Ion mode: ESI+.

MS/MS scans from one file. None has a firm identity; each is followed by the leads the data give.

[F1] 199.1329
strong (>30%): 57.070 [C4H9+] 69.070 [C5H9+] 74.096 79.054 [C6H7+] 85.065 [C5H9O+] 93.070 [C7H9+] 97.065 [C6H9O+] 135.117 [C10H15+] 181.122 [C11H17O2+]
medium (5-30%): 55.055 [C4H7+] 81.070 [C6H9+] 83.085 [C6H11+] 95.085 [C7H11+] 100.076 107.086 [C8H11+] 111.117 [C8H15+] 153.127 [C10H17O+] 194.118
Annotation: Ion C11H19O3+, likely [M+H]+ of C11H18O3; structure open. Estimated probability 0.78.

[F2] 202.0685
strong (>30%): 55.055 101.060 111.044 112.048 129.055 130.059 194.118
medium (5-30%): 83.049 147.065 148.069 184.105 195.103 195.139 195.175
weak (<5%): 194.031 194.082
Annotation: By mass alone: 101.060 C5H9O2+. Formula: undetermined. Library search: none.

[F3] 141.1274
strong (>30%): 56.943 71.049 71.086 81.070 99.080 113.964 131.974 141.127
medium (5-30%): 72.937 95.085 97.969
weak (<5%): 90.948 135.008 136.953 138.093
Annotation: Ion C9H17O+, likely [M+H]+ of C9H16O; structure open. Some main peaks are unassigned, so the spectrum may be mixed.

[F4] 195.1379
strong (>30%): 119.086 [C9H11+] 138.066
medium (5-30%): 67.054 [C5H7+] 79.054 [C6H7+] 81.070 [C6H9+] 85.065 [C5H9O+] 91.054 [C7H7+] 93.070 [C7H9+] 95.049 [C6H7O+] 97.065 [C6H9O+] 107.085 [C8H11+] 110.071 111.080 [C7H11O+] 133.101 [C10H13+] 135.117 [C10H15+] 137.096 [C9H13O+] 159.117 [C12H15+] 177.127 [C12H17O+]
Annotation: Composition C12H19O2+; not identified further. Estimated probability 0.98.

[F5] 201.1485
strong (>30%): 55.055 [C4H7+] 101.060 [C5H9O2+] 111.044 129.055 [C6H9O3+]
medium (5-30%): 83.049 [C5H7O+] 147.065 183.101 194.117
weak (<5%): 113.964 195.137
Annotation: Composition C11H21O3+; not identified further. Class: Fatty Acyls. Estimated probability 1.00.

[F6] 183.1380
strong (>30%): 55.055 [C4H7+] 81.070 [C6H9+] 95.086 [C7H11+] 105.034
medium (5-30%): 67.054 [C5H7+] 69.070 [C5H9+] 71.049 [C4H7O+] 79.054 [C6H7+] 83.086 [C6H11+] 97.101 [C7H13+] 105.070 [C8H9+] 107.086 [C8H11+] 111.044 [C6H7O2+] 113.964 137.133 [C10H17+] 147.117 [C11H15+] 155.975 177.957
Annotation: Ion C11H19O2+, likely [M+H]+ of C11H18O2; structure open. Estimated probability 0.74.

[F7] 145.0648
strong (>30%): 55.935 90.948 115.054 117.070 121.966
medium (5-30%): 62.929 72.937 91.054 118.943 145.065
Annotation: Composition C10H9O+; not identified further.

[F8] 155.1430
strong (>30%): 71.049 [C4H7O+] 85.101 [C6H13+] 95.086 [C7H11+] 113.096 [C7H13O+] 155.143 [C10H19O+ precursor]
medium (5-30%): 55.935 57.070 [C4H9+] 67.054 [C5H7+] 69.070 [C5H9+] 69.962 81.070 [C6H9+] 109.101 [C8H13+] 113.964 114.971 128.951 131.987 137.095 146.961
Annotation: Ion C10H19O+, likely [M+H]+ of C10H18O; structure open. Estimated probability 0.74.

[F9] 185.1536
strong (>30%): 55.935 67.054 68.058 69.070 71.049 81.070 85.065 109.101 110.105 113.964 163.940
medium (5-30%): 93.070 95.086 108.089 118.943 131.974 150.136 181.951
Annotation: Ion C11H21O2+, likely [M+H]+ of C11H20O2; structure open. Some main peaks are unassigned, so the spectrum may be mixed.

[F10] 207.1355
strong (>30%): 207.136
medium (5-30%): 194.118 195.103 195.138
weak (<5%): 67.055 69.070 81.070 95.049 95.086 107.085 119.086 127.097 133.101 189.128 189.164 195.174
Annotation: By mass alone: 133.101 C10H13+, 127.097 C5H11N4+, 95.086 C7H11+, 81.070 C6H9+, 69.070 C5H9+, 67.055 C5H7+. Formula: undetermined. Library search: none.

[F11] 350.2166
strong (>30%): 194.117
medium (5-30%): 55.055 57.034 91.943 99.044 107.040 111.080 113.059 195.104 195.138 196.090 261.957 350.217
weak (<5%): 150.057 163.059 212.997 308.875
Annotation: By mass alone: 99.044 C5H7O2+, 57.034 C3H5O+, 55.055 C4H7+. Formula candidates: C16H32NO7+ 0.12. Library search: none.

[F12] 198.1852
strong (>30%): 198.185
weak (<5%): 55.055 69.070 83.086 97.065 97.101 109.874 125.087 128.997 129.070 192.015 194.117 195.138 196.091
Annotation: Composition C12H24NO+; not identified further.

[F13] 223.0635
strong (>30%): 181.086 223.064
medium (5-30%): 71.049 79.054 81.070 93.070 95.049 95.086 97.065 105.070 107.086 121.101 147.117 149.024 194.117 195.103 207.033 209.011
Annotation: By mass alone: 107.086 C8H11+, 105.070 C8H9+, 97.065 C6H9O+, 95.086 C7H11+, 95.049 C6H7O+, 93.070 C7H9+, 81.070 C6H9+, 79.054 C6H7+, 71.049 C4H7O+. Formula: undetermined. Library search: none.

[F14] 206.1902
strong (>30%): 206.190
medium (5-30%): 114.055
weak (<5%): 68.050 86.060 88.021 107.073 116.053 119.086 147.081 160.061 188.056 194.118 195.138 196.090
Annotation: By mass alone: 119.086 C9H11+, 68.050 C4H6N+. Formula: undetermined. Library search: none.

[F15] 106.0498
strong (>30%): 58.065 60.045 [C2H6NO+]
medium (5-30%): 79.054 88.075 91.055
weak (<5%): 71.897 73.929
Annotation: Tentatively SERINE, NC(CO)C(=O)O (C3H7NO3, [M+H]+). Class: Carboxylic acids and derivatives. Estimated probability 0.51.
Chance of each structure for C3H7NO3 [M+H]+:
- 0.51 SERINE, NC(CO)C(=O)O
- 0.10 Isoserine, NCC(O)C(=O)O
- 0.04 [(1S)-1-carboxyethyl]-oxidoazanium, CC([NH2+][O-])C(=O)O
- 0.35 none of these

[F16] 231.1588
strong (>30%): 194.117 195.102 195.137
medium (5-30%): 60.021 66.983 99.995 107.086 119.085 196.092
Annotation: Neutral losses: 2 H2O to 195.137. Formula: undetermined. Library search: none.

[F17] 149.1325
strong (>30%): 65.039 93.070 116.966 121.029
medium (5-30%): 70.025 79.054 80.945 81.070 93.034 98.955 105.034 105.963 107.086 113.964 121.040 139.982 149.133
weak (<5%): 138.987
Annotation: Tentative composition C11H17+.

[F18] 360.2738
strong (>30%): 194.118 [C11H16NO2+] 195.137 [C12H19O2+]
medium (5-30%): 50.993 75.912 99.934 126.051 193.989 195.070 195.103 195.174 [C13H23O+] 196.091 213.023 288.241 326.911
Annotation: Tentative composition C19H38NO5+. Estimated probability 0.69.

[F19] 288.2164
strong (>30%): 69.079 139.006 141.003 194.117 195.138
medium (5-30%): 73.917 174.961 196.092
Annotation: Tentative composition C15H30NO4+. Some main peaks are unassigned, so the spectrum may be mixed.

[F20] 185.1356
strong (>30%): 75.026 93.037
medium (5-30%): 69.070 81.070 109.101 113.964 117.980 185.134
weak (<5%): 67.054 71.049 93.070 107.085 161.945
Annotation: By mass alone: 109.101 C8H13+, 81.070 C6H9+, 69.070 C5H9+. Formula: undetermined. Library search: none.

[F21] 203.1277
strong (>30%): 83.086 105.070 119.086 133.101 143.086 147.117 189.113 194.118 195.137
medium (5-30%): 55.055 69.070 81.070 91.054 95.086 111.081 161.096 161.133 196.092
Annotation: Ion C10H19O4+, likely [M+H]+ of C10H18O4; structure open.

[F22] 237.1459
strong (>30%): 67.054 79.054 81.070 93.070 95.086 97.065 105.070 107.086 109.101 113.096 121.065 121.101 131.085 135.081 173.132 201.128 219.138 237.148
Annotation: By mass alone: 113.096 C7H13O+, 109.101 C8H13+, 97.065 C6H9O+, 95.086 C7H11+, 81.070 C6H9+, 67.054 C5H7+. Formula candidates: C12H22NaO3+ 0.08. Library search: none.

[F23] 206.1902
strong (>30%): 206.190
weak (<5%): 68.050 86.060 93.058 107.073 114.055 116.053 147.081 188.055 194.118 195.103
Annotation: By mass alone: 68.050 C4H6N+. Formula: undetermined. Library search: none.

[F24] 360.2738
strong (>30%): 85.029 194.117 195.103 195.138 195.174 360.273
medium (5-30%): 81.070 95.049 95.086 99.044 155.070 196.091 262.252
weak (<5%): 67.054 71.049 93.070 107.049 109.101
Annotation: Formula candidates: C19H38NO5+ 0.74. Assuming C19H38NO5+: peaks explained: 262.252 C18H32N+, 195.174 C13H23O+, 195.138 C12H19O2+, 194.117 C11H16NO2+, 155.070 C8H11O3+, 99.044 C5H7O2+, 95.086 C7H11+, 95.049 C6H7O+, 85.029 C4H5O2+, 81.070 C6H9+, 67.054 C5H7+. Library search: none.

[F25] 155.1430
strong (>30%): 71.049 [C4H7O+] 85.101 [C6H13+] 95.085 [C7H11+] 113.096 [C7H13O+] 155.143 [C10H19O+ precursor]
medium (5-30%): 55.935 57.070 [C4H9+] 67.054 [C5H7+] 69.070 [C5H9+] 72.937 81.070 [C6H9+] 90.948 109.101 [C8H13+] 113.964 114.971 128.951 131.987 146.961
Annotation: Ion C10H19O+, likely [M+H]+ of C10H18O; structure open. Estimated probability 0.76.
